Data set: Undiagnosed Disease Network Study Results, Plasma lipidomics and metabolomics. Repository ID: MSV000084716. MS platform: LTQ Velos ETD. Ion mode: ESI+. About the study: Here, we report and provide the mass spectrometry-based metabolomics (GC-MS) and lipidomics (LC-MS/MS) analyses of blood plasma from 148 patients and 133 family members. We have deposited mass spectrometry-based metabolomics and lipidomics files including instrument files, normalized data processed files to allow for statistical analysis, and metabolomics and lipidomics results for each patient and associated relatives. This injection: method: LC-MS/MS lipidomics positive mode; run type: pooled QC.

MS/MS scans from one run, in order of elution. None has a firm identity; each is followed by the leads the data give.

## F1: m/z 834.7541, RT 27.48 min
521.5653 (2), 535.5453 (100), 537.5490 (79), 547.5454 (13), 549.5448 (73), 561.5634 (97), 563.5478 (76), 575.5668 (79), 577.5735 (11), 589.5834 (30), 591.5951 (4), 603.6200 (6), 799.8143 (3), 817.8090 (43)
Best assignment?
Ion formula probably C52H100NO6+.

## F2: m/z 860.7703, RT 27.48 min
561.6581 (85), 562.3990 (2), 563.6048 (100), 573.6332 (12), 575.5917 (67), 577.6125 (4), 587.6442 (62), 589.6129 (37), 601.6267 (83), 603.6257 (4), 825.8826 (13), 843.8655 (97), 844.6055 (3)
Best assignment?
Ion formula probably C54H102NO6+. This scan alone may not settle the call.

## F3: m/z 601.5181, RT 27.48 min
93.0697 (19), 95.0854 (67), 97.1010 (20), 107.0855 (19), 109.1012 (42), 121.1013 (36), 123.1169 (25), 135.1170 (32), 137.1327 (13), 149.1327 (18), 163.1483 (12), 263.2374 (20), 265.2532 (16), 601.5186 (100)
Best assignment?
Ion formula probably C39H69O4+. (p = 0.85).
Peak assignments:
93.0697: C7H9+
95.0854: C7H11+
97.1010: C7H13+
107.0855: C8H11+
109.1012: C8H13+
121.1013: C9H13+
123.1169: C9H15+
135.1170: C10H15+
137.1327: C10H17+
149.1327: C11H17+
163.1483: C12H19+
263.2374: C18H31O+
265.2532: C18H33O+
601.5186: C39H69O4+ precursor

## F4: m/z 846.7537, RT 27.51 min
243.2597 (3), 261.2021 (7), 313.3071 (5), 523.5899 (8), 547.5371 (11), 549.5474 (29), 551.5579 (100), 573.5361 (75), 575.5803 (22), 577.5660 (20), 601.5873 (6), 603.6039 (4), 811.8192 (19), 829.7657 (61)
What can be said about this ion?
Ion formula probably C53H100NO6+.

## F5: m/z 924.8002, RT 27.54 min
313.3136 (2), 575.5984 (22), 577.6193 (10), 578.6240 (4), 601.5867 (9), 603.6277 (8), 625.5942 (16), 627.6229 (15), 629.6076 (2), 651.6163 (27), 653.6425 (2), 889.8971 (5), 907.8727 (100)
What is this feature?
Ion formula probably C59H106NO6+. Much of the strong signal is not assigned to this ion.

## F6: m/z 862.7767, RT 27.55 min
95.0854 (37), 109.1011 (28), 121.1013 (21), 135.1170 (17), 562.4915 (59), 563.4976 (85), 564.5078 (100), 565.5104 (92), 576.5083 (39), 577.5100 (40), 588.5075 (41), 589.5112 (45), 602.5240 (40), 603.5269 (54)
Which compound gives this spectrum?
Ion formula probably C54H102NO6+. What was isolated is the M+2 isotope of that ion.

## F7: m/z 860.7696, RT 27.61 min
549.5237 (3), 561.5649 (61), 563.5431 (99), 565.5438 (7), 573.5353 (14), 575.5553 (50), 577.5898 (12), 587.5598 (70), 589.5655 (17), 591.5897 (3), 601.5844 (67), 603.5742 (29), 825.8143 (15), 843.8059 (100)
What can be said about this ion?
Ion formula probably C54H102NO6+.

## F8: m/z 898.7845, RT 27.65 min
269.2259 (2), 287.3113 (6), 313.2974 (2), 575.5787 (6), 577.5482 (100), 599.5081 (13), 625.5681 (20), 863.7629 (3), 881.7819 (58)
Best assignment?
Composition C57H104NO6+; not identified further. This scan alone may not settle the call.

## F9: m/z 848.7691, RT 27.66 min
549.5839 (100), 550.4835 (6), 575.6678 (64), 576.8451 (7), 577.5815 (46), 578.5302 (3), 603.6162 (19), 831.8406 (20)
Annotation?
Ion formula probably C53H102NO6+. (p = 0.81).
Peak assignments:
550.4835: C34H64NO4+

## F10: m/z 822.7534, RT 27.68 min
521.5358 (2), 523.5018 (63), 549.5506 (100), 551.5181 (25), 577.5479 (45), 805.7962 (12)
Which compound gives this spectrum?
Ion formula probably C51H100NO6+. This scan alone may not settle the call.

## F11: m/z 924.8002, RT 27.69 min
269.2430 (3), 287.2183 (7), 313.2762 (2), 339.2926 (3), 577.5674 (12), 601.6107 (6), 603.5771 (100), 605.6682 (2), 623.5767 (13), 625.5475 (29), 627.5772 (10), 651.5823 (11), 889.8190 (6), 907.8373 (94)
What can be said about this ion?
Ion formula probably C59H106NO6+.

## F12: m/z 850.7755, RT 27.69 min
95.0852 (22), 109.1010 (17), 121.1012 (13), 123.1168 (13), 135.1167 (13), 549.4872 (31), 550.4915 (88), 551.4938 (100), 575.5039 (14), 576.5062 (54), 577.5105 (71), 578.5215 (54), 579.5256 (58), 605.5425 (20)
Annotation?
Composition C53H102NO6+; not identified further. What was isolated is the M+2 isotope of that ion.

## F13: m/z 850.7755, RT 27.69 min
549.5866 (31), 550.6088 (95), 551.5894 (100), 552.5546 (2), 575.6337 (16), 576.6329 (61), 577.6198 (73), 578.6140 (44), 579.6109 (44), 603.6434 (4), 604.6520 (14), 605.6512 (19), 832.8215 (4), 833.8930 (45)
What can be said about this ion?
Ion formula probably C53H102NO6+. What was isolated is the M+2 isotope of that ion.

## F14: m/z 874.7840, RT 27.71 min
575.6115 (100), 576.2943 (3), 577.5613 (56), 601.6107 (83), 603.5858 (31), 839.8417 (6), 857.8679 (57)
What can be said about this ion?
Ion formula probably C55H104NO6+.

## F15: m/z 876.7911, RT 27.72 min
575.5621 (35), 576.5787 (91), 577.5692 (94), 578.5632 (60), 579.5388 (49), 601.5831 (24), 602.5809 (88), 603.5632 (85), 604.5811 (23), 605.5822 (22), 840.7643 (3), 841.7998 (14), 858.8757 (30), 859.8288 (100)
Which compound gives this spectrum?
Ion formula probably C55H104NO6+. What was isolated is the M+2 isotope of that ion.

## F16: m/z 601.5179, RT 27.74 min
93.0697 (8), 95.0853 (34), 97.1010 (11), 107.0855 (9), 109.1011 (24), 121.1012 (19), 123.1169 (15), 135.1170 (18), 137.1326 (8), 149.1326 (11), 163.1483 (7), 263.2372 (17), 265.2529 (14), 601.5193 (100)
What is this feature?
Likely formula C39H70O5 ([M+H-H2O]+, ion C39H69O4+). (p = 0.85).
Peak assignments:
93.0697: C7H9+
95.0853: C7H11+
97.1010: C7H13+
107.0855: C8H11+
109.1011: C8H13+
121.1012: C9H13+
123.1169: C9H15+
135.1170: C10H15+
137.1326: C10H17+
149.1326: C11H17+
163.1483: C12H19+
263.2372: C18H31O+
265.2529: C18H33O+
601.5193: C39H69O4+ precursor

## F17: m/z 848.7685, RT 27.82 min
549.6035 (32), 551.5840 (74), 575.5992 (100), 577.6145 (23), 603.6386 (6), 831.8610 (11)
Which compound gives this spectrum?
Composition C53H102NO6+; not identified further. Class: Glycerolipids. This scan alone may not settle the call. (p = 0.97)

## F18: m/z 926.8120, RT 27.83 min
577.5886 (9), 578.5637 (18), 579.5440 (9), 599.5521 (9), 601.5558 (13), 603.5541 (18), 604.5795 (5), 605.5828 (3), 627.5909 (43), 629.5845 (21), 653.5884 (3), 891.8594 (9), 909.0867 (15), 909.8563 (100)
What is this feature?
Ion formula probably C59H108NO6+. This scan alone may not settle the call. Much of the strong signal is not assigned to this ion.

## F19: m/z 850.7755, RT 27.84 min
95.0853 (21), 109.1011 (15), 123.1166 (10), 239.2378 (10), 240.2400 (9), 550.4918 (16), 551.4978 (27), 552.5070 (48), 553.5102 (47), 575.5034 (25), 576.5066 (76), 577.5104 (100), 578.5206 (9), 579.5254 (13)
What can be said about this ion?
Composition C53H102NO6+; not identified further. What was isolated is the M+2 isotope of that ion.

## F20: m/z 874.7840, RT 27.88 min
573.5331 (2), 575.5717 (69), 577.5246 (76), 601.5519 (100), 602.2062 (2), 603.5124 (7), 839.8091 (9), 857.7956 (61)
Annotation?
Composition C55H104NO6+; not identified further. This scan alone may not settle the call.

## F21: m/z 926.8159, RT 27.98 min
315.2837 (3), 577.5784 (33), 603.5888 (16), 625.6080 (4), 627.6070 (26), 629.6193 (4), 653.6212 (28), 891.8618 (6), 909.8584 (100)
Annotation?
Composition C59H108NO6+; not identified further. This scan alone may not settle the call. (p = 0.98).
Peak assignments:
603.5888: C44H75+
627.6070: C43H79O2+
653.6212: C45H81O2+

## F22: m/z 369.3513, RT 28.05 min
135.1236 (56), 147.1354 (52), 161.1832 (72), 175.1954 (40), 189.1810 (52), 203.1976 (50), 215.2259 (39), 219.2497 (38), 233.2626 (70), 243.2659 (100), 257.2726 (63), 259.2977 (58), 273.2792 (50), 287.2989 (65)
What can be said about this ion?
Ion formula probably C27H45+. This scan alone may not settle the call. Much of the strong signal is not assigned to this ion.

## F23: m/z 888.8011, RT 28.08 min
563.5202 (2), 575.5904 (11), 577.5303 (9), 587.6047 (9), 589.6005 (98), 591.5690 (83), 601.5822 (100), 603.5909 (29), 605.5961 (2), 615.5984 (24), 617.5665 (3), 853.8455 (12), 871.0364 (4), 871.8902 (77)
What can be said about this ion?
Ion formula probably C56H106NO6+. This scan alone may not settle the call.

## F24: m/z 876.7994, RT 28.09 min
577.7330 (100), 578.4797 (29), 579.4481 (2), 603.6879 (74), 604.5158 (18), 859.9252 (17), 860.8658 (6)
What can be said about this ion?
Composition C55H106NO6+; not identified further. This scan alone may not settle the call.

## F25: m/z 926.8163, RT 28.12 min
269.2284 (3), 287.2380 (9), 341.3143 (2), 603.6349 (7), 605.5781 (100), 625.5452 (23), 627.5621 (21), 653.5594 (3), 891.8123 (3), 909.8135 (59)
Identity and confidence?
Composition C59H108NO6+; not identified further. This scan alone may not settle the call.

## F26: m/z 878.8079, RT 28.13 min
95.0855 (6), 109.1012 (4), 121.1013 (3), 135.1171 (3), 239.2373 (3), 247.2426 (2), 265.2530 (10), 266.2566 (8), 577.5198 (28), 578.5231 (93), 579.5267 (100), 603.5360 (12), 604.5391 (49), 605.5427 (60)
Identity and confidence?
Composition C55H106NO6+; not identified further. What was isolated is the M+2 isotope of that ion.

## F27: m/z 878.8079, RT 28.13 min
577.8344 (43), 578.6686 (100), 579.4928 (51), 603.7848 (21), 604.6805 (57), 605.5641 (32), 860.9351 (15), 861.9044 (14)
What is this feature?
Ion formula probably C55H106NO6+. What was isolated is the M+2 isotope of that ion.

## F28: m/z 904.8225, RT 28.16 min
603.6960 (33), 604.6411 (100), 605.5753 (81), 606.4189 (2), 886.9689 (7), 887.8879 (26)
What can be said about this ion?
Ion formula probably C57H108NO6+. What was isolated is the M+2 isotope of that ion. (p = 0.88)

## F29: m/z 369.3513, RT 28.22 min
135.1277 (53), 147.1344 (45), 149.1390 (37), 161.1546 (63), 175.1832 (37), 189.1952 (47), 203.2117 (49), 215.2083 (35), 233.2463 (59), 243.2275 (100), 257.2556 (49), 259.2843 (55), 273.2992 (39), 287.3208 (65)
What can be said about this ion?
Composition C27H45+; not identified further. This scan alone may not settle the call. Much of the strong signal is not assigned to this ion.
